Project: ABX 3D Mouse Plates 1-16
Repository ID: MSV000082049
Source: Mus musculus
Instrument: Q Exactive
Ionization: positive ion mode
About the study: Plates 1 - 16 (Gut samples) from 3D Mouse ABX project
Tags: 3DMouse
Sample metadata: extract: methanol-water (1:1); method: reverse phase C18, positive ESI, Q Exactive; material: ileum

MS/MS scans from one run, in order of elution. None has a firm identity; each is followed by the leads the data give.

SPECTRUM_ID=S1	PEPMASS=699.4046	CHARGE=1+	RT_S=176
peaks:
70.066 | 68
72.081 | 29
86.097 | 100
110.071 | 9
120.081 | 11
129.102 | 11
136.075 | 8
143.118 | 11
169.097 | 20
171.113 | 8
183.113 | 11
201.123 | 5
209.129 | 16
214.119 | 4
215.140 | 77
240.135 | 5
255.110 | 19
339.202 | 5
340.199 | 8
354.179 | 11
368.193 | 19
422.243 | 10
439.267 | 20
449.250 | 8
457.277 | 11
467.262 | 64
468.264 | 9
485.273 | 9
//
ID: Low-mass fragments fit 171.113 C8H15N2O2+, 143.118 C7H15N2O+, 120.081 C8H10N+, 110.071 C5H8N3+, 86.097 C5H12N+, 72.081 C4H10N+, 70.066 C4H8N+. Often a marker: 86.097 (leucine or isoleucine immonium), 70.066 (proline immonium); isomers are possible.

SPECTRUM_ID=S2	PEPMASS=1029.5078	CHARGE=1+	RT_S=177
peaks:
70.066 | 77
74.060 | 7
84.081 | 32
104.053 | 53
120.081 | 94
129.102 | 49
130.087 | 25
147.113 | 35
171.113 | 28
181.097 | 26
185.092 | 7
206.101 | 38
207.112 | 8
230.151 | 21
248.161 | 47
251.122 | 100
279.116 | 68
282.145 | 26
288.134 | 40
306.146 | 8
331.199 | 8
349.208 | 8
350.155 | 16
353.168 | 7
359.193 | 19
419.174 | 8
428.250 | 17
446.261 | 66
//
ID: Best ion formula, uncertain: C48H73N10O13S+. Confidence 0.72.
Candidates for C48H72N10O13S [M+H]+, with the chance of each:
- CSCCC(N)C(=O)NC(Cc1ccccc1)C(=O)NC(C)C(=O)NC(CO)C(=O)NC(Cc1ccccc1)C(=O)N1CCCC1C(=O)NC(C(=O)NC(C(=O)NC(CCCCN)C(=O)O)C(C)O)C(C)O (in silico) 0.12
- none of these 0.88
Peaks:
- 282.145: C13H20N3O4+
- 248.161: C10H22N3O4+
- 230.151: C10H20N3O3+
- 171.113: C8H15N2O2+
- 147.113: C6H15N2O2+
- 130.087: C6H12NO2+
- 120.081: C8H10N+
- 104.053: C4H10NS+
- 84.081: C5H10N+
- 74.060: C3H8NO+
- 70.066: C4H8N+

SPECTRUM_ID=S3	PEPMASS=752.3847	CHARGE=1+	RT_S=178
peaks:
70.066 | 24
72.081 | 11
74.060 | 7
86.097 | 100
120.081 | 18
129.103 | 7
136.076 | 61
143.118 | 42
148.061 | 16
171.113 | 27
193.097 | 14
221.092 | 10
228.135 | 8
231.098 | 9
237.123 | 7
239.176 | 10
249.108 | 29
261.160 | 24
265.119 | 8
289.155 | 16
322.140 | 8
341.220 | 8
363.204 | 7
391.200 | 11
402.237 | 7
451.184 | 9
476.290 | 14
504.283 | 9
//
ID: Low-mass fragments fit 171.113 C8H15N2O2+, 148.061 C5H10NO4+, 143.118 C7H15N2O+, 136.076 C8H10NO+, 120.081 C8H10N+, 86.097 C5H12N+, 74.060 C3H8NO+, 72.081 C4H10N+, 70.066 C4H8N+. Often a marker: 136.076 (tyrosine immonium), 120.081 (phenylalanine immonium), 86.097 (leucine or isoleucine immonium); isomers are possible.

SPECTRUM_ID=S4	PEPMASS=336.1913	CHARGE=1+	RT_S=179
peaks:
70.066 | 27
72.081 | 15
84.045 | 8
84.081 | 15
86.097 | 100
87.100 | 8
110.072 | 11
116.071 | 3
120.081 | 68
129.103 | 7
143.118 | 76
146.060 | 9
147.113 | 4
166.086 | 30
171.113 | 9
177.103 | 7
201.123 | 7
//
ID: Tentatively Gly-Leu-Phe, CC(C)CC(NC(=O)CN)C(=O)NC(Cc1ccccc1)C(=O)O or a related isomer (C17H25N3O4, [M+H]+). Confidence 0.52.
Candidates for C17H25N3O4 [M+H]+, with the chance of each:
- Gly-Ile-Phe, CCC(C)C(NC(=O)CN)C(=O)NC(Cc1ccccc1)C(=O)O 0.22
- Gly-Leu-Phe, CC(C)CC(NC(=O)CN)C(=O)NC(Cc1ccccc1)C(=O)O 0.19
- none of these 0.59
Peaks:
- 177.103: C10H13N2O+
- 171.113: C8H15N2O2+
- 166.086: C9H12NO2+
- 146.060: C9H8NO+
- 143.118: C7H15N2O+
- 120.081: C8H10N+
- 110.072: C5H8N3+
- 86.097: C5H12N+
- 84.081: C5H10N+
- 84.045: C4H6NO+
- 72.081: C4H10N+
- 70.066: C4H8N+

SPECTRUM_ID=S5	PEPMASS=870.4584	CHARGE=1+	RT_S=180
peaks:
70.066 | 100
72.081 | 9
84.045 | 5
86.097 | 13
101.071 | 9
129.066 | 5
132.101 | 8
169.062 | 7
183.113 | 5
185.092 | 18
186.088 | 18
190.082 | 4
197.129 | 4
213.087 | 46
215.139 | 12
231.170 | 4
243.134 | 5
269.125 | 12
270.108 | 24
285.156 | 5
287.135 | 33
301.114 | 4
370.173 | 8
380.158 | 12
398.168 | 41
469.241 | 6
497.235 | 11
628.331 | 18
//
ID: Likely formula C38H63N9O14 ([M+H]+, ion C38H64N9O14+). Likely class: Polypeptides. Confidence 0.75.
Peaks:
- 285.156: C12H21N4O4+
- 270.108: C11H16N3O5+
- 243.134: C11H19N2O4+
- 231.170: C11H23N2O3+
- 215.139: C10H19N2O3+
- 213.087: C9H13N2O4+
- 197.129: C10H17N2O2+
- 190.082: C6H12N3O4+
- 186.088: C7H12N3O3+
- 185.092: C8H13N2O3+
- 183.113: C9H15N2O2+
- 169.062: C7H9N2O3+
- 132.101: C6H14NO2+
- 129.066: C5H9N2O2+
- 101.071: C4H9N2O+
- 86.097: C5H12N+
- 84.045: C4H6NO+
- 72.081: C4H10N+
- 70.066: C4H8N+

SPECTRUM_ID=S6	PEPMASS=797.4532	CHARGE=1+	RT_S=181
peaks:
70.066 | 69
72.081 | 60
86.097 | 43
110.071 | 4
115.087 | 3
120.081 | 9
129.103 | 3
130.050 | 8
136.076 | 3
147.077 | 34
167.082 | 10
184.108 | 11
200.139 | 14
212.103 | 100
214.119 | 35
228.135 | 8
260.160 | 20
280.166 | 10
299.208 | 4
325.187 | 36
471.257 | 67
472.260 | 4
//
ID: Likely formula C35H60N10O11 ([M+H]+, ion C35H61N10O11+). Likely class: Polypeptides. Confidence 0.77.
Peaks:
- 299.208: C14H27N4O3+
- 280.166: C14H22N3O3+
- 260.160: C11H22N3O4+
- 228.135: C10H18N3O3+
- 214.119: C9H16N3O3+
- 212.103: C9H14N3O3+
- 200.139: C9H18N3O2+
- 184.108: C8H14N3O2+
- 167.082: C8H11N2O2+
- 147.077: C5H11N2O3+
- 130.050: C5H8NO3+
- 120.081: C8H10N+
- 110.071: C5H8N3+
- 86.097: C5H12N+
- 72.081: C4H10N+
- 70.066: C4H8N+

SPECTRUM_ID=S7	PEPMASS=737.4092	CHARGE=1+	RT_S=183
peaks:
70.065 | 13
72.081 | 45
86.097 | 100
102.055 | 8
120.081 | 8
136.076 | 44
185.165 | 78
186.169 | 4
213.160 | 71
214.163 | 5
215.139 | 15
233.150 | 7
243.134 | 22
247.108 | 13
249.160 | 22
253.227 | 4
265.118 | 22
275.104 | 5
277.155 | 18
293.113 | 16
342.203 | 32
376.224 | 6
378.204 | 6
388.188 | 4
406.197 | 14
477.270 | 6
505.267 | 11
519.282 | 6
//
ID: Likely formula C35H56N6O11 ([M+H]+, ion C35H57N6O11+). Confidence 0.82.
Peaks:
- 406.197: C20H28N3O6+
- 378.204: C19H28N3O5+
- 376.224: C20H30N3O4+
- 342.203: C16H28N3O5+
- 293.113: C14H17N2O5+
- 277.155: C15H21N2O3+
- 265.118: C13H17N2O4+
- 253.227: C15H29N2O+
- 249.160: C14H21N2O2+
- 247.108: C13H15N2O3+
- 243.134: C11H19N2O4+
- 233.150: C10H21N2O4+
- 215.139: C10H19N2O3+
- 213.160: C11H21N2O2+
- 185.165: C10H21N2O+
- 136.076: C8H10NO+
- 120.081: C8H10N+
- 102.055: C4H8NO2+
- 86.097: C5H12N+
- 72.081: C4H10N+
- 70.065: C4H8N+

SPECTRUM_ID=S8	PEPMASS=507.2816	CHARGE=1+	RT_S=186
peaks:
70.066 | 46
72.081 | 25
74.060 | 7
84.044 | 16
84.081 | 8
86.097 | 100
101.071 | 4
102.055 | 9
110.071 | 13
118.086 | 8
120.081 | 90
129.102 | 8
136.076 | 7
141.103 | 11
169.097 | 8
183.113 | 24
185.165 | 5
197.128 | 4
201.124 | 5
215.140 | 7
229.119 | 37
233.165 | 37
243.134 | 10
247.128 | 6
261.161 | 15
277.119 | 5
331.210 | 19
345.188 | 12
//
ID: Best ion formula, uncertain: C23H40N4NaO7+. This ion alone may not settle the call. Confidence 0.85.
Peaks:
- 345.188: C15H30NaO7+
- 277.119: C14H17N2O4+
- 261.161: C15H21N2O2+
- 243.134: C11H19N2O4+
- 233.165: C14H21N2O+
- 229.119: C10H17N2O4+
- 215.140: C10H19N2O3+
- 201.124: C9H17N2O3+
- 197.128: C10H17N2O2+
- 185.165: C10H21N2O+
- 183.113: C9H15N2O2+
- 169.097: C8H13N2O2+
- 141.103: C7H13N2O+
- 136.076: C8H10NO+
- 120.081: C8H10N+
- 118.086: C5H12NO2+
- 110.071: C5H8N3+
- 102.055: C4H8NO2+
- 101.071: C4H9N2O+
- 86.097: C5H12N+
- 84.081: C5H10N+
- 84.044: C4H6NO+
- 74.060: C3H8NO+
- 72.081: C4H10N+
- 70.066: C4H8N+

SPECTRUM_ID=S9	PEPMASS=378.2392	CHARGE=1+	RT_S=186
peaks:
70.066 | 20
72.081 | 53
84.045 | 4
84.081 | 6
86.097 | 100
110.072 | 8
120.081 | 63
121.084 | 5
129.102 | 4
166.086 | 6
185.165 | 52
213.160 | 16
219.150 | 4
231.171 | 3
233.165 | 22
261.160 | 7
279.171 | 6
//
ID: Tentatively Val-Ile-Phe, CCC(C)C(NC(=O)C(N)C(C)C)C(=O)NC(Cc1ccccc1)C(=O)O or a related isomer (C20H31N3O4, [M+H]+). Likely class: Polypeptides. Confidence 0.52.
Candidates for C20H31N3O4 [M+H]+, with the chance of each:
- Val-Leu-Phe, CC(C)CC(NC(=O)C(N)C(C)C)C(=O)NC(Cc1ccccc1)C(=O)O 0.19
- Val-Ile-Phe, CCC(C)C(NC(=O)C(N)C(C)C)C(=O)NC(Cc1ccccc1)C(=O)O 0.08
- none of these 0.73
Peaks:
- 279.171: C15H23N2O3+ (C5H9NO lost)
- 261.160: C15H21N2O2+
- 233.165: C14H21N2O+
- 213.160: C11H21N2O2+
- 185.165: C10H21N2O+
- 166.086: C9H12NO2+
- 120.081: C8H10N+
- 110.072: C5H8N3+
- 86.097: C5H12N+
- 84.081: C5H10N+
- 72.081: C4H10N+
- 70.066: C4H8N+

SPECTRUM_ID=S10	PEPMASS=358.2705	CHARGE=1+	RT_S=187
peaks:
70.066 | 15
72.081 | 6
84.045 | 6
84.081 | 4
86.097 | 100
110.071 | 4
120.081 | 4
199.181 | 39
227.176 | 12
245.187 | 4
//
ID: Likely formula C18H35N3O4 ([M+H]+, ion C18H36N3O4+). Confidence 0.97.
Candidates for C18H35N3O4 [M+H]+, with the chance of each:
- Leu-leu-leu, CC(C)CC(N)C(=O)NC(CC(C)C)C(=O)NC(CC(C)C)C(=O)O 0.15
- Ile-Ile-Ile, CCC(C)C(N)C(=O)NC(C(=O)NC(C(=O)O)C(C)CC)C(C)CC 0.04
- none of these 0.81
Peaks:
- 227.176: C12H23N2O2+
- 199.181: C11H23N2O+
- 86.097: C5H12N+
- 84.045: C4H6NO+
- 72.081: C4H10N+
- 70.066: C4H8N+

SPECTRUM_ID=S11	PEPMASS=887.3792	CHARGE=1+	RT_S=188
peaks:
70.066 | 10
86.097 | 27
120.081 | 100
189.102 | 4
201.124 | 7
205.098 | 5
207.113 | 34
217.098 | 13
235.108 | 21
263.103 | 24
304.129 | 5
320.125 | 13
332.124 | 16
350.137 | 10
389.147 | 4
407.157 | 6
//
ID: Best ion formula, uncertain: C40H55N8O15+. Confidence 0.89.
Peaks:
- 350.137: C17H16N7O2+
- 332.124: C16H18N3O5+
- 304.129: C15H18N3O4+
- 263.103: C13H15N2O4+
- 235.108: C12H15N2O3+
- 217.098: C12H13N2O2+
- 207.113: C11H15N2O2+
- 205.098: C11H13N2O2+
- 201.124: C9H17N2O3+
- 120.081: C8H10N+
- 86.097: C5H12N+
- 70.066: C4H8N+

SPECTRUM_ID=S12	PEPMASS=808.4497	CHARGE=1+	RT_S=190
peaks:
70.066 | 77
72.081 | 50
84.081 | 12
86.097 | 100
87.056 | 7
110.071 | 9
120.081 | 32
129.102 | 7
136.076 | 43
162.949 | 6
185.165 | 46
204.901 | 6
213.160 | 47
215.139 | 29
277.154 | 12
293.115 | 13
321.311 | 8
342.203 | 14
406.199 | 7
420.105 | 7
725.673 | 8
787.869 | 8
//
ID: Low-mass fragments fit 136.076 C8H10NO+, 120.081 C8H10N+, 110.071 C5H8N3+, 87.056 C3H7N2O+, 86.097 C5H12N+, 84.081 C5H10N+, 72.081 C4H10N+, 70.066 C4H8N+. Often a marker: 136.076 (tyrosine immonium), 120.081 (phenylalanine immonium), 86.097 (leucine or isoleucine immonium); isomers are possible.

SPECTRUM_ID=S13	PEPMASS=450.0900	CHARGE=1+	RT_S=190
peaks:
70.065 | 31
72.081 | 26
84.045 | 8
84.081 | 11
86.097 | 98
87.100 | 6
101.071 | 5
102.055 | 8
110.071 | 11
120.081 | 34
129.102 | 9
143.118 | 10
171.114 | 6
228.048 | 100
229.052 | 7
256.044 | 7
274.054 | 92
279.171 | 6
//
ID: Low-mass fragments fit 143.118 C7H15N2O+, 120.081 C8H10N+, 110.071 C5H8N3+, 102.055 C4H8NO2+, 86.097 C5H12N+, 84.081 C5H10N+, 84.045 C4H6NO+, 72.081 C4H10N+, 70.065 C4H8N+. Often a marker: 120.081 (phenylalanine immonium), 86.097 (leucine or isoleucine immonium), 70.065 (proline immonium); isomers are possible. Ranked ion formulas (unconfirmed): C18H20N5O5S2+ 0.36.

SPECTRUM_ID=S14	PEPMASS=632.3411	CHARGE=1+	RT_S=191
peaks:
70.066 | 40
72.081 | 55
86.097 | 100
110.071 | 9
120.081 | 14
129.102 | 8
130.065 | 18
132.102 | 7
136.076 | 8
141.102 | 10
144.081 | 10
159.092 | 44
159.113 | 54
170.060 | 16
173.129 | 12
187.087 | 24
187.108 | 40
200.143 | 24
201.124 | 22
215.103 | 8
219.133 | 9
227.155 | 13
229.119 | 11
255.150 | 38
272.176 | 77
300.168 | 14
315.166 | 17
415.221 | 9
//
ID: Tentatively CCC(C)C(NC(=O)C(CC(C)C)NC(=O)C(Cc1c[nH]c2ccccc12)NC(=O)C(N)CO)C(=O)NC(CC(N)=O)C(=O)O or a related isomer (C30H45N7O8, [M+H]+). Confidence 0.51.
Peaks:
- 272.176: C16H22N3O+
- 255.150: C16H19N2O+
- 229.119: C10H17N2O4+
- 227.155: C15H19N2+
- 215.103: C9H15N2O4+
- 201.124: C9H17N2O3+
- 200.143: C14H18N+
- 187.108: C8H15N2O3+
- 187.087: C11H11N2O+
- 173.129: C8H17N2O2+
- 170.060: C11H8NO+
- 159.113: C7H15N2O2+
- 159.092: C10H11N2+
- 144.081: C10H10N+
- 141.102: C7H13N2O+
- 136.076: C8H10NO+
- 132.102: C6H14NO2+
- 130.065: C9H8N+
- 120.081: C8H10N+
- 110.071: C5H8N3+
- 86.097: C5H12N+
- 72.081: C4H10N+
- 70.066: C4H8N+

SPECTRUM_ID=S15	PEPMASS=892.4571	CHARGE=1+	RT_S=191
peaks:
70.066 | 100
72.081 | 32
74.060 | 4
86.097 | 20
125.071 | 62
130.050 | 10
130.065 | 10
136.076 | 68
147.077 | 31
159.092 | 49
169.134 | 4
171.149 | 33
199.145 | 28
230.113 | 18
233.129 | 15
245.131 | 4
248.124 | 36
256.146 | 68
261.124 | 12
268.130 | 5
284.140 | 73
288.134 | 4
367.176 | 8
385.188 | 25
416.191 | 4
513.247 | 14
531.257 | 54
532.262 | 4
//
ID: [M+H]+ of C44H61N9O11; probably CC(C)C(N)C(=O)NC(C(=O)NC(Cc1ccc(O)cc1)C(=O)N1CCCC1C(=O)NC(Cc1c[nH]c2ccccc12)C(=O)NC(C(=O)NC(CCC(N)=O)C(=O)O)C(C)O)C(C)C or a near isomer. Likely class: Polypeptides. Confidence 0.77.
Candidates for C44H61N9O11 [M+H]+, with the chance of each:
- CC(C)C(N)C(=O)NC(C(=O)NC(Cc1ccc(O)cc1)C(=O)N1CCCC1C(=O)NC(Cc1c[nH]c2ccccc12)C(=O)NC(C(=O)NC(CCC(N)=O)C(=O)O)C(C)O)C(C)C 0.77
- none of these 0.23
Peaks:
- 288.134: C15H18N3O3+
- 284.140: C16H18N3O2+
- 268.130: C12H18N3O4+
- 261.124: C14H17N2O3+
- 256.146: C15H18N3O+
- 248.124: C9H18N3O5+
- 233.129: C13H17N2O2+
- 230.113: C9H16N3O4+
- 199.145: C10H19N2O2+
- 171.149: C9H19N2O+
- 159.092: C10H11N2+
- 147.077: C5H11N2O3+
- 136.076: C8H10NO+
- 130.065: C9H8N+
- 130.050: C5H8NO3+
- 125.071: C6H9N2O+
- 86.097: C5H12N+
- 72.081: C4H10N+
- 70.066: C4H8N+

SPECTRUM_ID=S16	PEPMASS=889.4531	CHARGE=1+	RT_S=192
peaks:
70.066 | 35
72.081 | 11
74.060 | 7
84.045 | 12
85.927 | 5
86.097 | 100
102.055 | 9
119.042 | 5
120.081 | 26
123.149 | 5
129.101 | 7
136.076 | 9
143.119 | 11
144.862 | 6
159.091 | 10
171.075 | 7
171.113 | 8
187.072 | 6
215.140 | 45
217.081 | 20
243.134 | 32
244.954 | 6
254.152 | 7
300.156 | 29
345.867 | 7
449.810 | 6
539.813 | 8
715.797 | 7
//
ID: Best ion formula, uncertain: C38H65N8O16+. Confidence 0.71.
Peaks:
- 300.156: C13H22N3O5+
- 244.954: C2HN2O12+
- 243.134: C11H19N2O4+
- 215.140: C10H19N2O3+
- 187.072: C7H11N2O4+
- 171.113: C8H15N2O2+
- 159.091: C10H11N2+
- 143.119: C7H15N2O+
- 136.076: C8H10NO+
- 120.081: C8H10N+
- 102.055: C4H8NO2+
- 86.097: C5H12N+
- 84.045: C4H6NO+
- 74.060: C3H8NO+
- 72.081: C4H10N+
- 70.066: C4H8N+

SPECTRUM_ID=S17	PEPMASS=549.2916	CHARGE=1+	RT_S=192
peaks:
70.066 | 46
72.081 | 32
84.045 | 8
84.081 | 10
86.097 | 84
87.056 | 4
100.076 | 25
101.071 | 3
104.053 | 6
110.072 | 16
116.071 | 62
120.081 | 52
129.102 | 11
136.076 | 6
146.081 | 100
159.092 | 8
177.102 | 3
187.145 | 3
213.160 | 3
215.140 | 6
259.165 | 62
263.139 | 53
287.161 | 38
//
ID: Best ion formula, uncertain: C27H41N4O8+. Confidence 0.72.
Peaks:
- 287.161: C13H23N2O5+
- 263.139: C14H19N2O3+
- 259.165: C12H23N2O4+
- 215.140: C10H19N2O3+
- 159.092: C10H11N2+
- 146.081: C6H12NO3+
- 136.076: C8H10NO+
- 120.081: C8H10N+
- 116.071: C5H10NO2+
- 110.072: C5H8N3+
- 100.076: C5H10NO+
- 86.097: C5H12N+
- 84.081: C5H10N+
- 84.045: C4H6NO+
- 72.081: C4H10N+
- 70.066: C4H8N+

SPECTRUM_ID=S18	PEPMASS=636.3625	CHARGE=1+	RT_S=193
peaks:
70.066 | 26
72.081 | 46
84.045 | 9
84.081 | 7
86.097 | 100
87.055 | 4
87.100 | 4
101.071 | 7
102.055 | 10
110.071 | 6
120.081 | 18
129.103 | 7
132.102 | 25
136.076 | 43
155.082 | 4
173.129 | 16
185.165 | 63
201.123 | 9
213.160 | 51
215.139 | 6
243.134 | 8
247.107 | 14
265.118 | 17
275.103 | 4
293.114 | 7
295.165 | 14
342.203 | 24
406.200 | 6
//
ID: Likely formula C31H49N5O9 ([M+H]+, ion C31H50N5O9+). Confidence 0.82.
Peaks:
- 342.203: C16H28N3O5+
- 295.165: C15H23N2O4+
- 293.114: C14H17N2O5+
- 265.118: C13H17N2O4+
- 247.107: C13H15N2O3+
- 243.134: C11H19N2O4+
- 215.139: C10H19N2O3+
- 213.160: C11H21N2O2+
- 201.123: C9H17N2O3+
- 185.165: C10H21N2O+
- 173.129: C8H17N2O2+
- 155.082: C7H11N2O2+
- 136.076: C8H10NO+
- 132.102: C6H14NO2+
- 120.081: C8H10N+
- 110.071: C5H8N3+
- 102.055: C4H8NO2+
- 101.071: C4H9N2O+
- 87.055: C3H7N2O+
- 86.097: C5H12N+
- 84.081: C5H10N+
- 84.045: C4H6NO+
- 72.081: C4H10N+
- 70.066: C4H8N+

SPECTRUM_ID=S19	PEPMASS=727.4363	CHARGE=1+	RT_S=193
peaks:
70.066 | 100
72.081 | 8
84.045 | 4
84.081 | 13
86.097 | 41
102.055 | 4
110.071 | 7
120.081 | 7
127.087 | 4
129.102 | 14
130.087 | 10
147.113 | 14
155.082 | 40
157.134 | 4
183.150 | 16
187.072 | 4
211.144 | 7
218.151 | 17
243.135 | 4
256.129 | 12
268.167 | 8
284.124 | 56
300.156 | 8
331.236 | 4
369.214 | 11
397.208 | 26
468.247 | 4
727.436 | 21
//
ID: Low-mass fragments fit 155.082 C7H11N2O2+, 147.113 C6H15N2O2+, 130.087 C6H12NO2+, 120.081 C8H10N+, 110.071 C5H8N3+, 86.097 C5H12N+, 84.081 C5H10N+, 72.081 C4H10N+, 70.066 C4H8N+. Often a marker: 86.097 (leucine or isoleucine immonium), 70.066 (proline immonium); isomers are possible.
